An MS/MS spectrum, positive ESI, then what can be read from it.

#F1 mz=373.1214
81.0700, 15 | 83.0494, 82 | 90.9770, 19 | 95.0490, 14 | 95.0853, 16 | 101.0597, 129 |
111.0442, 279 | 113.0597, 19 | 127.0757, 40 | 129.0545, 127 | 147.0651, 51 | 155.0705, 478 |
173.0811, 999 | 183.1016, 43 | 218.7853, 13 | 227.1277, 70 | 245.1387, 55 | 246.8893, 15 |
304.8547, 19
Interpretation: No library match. Formula candidates: C19H21N2O4S+, score 0.44; C20H22O5P+, score 0.15. By mass alone: 173.0811 C8H13O4+, 155.0705 C8H11O3+, 147.0651 C6H11O4+, 111.0442 C6H7O2+, 101.0597 C5H9O2+, 83.0494 C5H7O+. Retention time: 787 s.

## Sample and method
Source given for the study: environmental samples
Acquired on: Q Exactive
Study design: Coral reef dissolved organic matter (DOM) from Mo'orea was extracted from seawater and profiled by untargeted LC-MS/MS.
Method: Q Exactive LC-MS/MS, PPL extract
Material: seawater DOM (PPL extract)
Setting: coral reef, Mo'orea
Data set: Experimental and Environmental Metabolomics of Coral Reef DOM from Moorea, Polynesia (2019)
